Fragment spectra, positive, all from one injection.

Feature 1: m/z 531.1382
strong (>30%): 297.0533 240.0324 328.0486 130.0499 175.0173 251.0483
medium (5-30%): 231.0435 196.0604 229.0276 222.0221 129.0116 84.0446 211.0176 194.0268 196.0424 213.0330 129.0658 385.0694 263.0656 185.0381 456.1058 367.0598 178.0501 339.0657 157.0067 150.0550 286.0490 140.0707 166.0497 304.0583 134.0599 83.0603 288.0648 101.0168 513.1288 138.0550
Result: Losses from the precursor: C2H5NO2 to 456.1058. Fragments with one fitting formula: 140.0707 C7H10NO2+, 130.0499 C5H8NO3+, 129.0658 C5H9N2O2+, 84.0446 C4H6NO+, 83.0603 C4H7N2+. Commonly read as 84.0446 (glutamate or glutamine fragment), though other structures fit. No formula scored well. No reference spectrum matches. tR 0.8 min.

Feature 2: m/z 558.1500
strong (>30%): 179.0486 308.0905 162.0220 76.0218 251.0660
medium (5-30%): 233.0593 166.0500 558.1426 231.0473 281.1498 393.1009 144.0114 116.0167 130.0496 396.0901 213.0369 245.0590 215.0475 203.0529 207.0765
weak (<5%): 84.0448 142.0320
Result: Tentative composition C21H28N5O11S+. Confidence 0.56. tR 0.8 min.

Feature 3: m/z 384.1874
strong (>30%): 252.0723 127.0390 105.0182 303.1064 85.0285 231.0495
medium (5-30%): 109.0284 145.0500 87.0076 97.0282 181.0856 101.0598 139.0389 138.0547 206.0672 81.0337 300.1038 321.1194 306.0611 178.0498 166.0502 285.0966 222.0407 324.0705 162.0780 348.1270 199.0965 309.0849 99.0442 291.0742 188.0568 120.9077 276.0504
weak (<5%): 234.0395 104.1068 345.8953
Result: Fragments with one fitting formula: 127.0390 C6H7O3+, 109.0284 C6H5O2+, 105.0182 C3H5O4+, 87.0076 C3H3O3+, 85.0285 C4H5O2+. No formula scored well. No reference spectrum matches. tR 0.7 min.

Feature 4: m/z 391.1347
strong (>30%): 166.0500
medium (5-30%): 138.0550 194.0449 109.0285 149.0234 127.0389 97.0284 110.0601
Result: Tentatively DIMBOA + O-Hex, COc1ccc2c(c1)OC(OC1OC(CO)C(O)C(O)C1O)C(=O)N2O or a related isomer (C15H19NO10, [M+NH4]+). Confidence 0.64. tR 0.8 min.
Structure candidates for C15H19NO10 [M+NH4]+, most likely first: DIMBOA + O-Hex, COc1ccc2c(c1)OC(OC1OC(CO)C(O)C(O)C1O)C(=O)N2O (0.64); COc1ccc2c(c1)OC(O)C(=O)N2OC1OC(CO)C(O)C(O)C1O (0.04); other (0.32)

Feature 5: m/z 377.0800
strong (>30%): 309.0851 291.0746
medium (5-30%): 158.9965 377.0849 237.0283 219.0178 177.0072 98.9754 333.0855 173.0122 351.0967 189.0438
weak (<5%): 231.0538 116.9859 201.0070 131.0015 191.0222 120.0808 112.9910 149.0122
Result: Reads as iron adduct ion (FeC16H21N2O5+). Confidence 0.69. tR 0.7 min.

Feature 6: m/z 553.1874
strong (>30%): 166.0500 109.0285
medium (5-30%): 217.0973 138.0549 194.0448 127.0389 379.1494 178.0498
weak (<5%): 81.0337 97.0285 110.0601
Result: Tentative composition C21H33N2O15+. Confidence 0.58. tR 0.7 min.

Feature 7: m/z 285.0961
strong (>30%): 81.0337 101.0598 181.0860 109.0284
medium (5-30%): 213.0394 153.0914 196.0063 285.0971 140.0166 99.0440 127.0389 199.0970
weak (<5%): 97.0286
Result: Fragments with one fitting formula: 153.0914 C9H13O2+, 109.0284 C6H5O2+, 101.0598 C5H9O2+, 99.0440 C5H7O2+, 81.0337 C5H5O+. Candidate ion formulas, none certain: C13H17O7+ (score 0.37, explains 84%). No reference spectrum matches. tR 0.8 min.

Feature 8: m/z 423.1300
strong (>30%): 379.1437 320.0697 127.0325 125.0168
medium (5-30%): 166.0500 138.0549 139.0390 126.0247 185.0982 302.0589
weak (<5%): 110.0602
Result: Fragments with one fitting formula: 139.0390 C7H7O3+, 138.0549 C7H8NO2+. No formula scored well. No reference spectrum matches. tR 0.7 min.

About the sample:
Source: Zea mays, Bacillus subtilis
Mass spectrometer: Q-Exactive
Study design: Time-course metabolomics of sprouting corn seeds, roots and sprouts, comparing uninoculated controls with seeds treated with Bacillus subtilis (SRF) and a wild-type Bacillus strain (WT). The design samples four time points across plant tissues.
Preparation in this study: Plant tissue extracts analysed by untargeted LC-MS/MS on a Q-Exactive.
Sample: time: time point T4; material: sprout
Project: Corn Time Laps II
Tags: plant microbe interaction, non-targted metabolomics
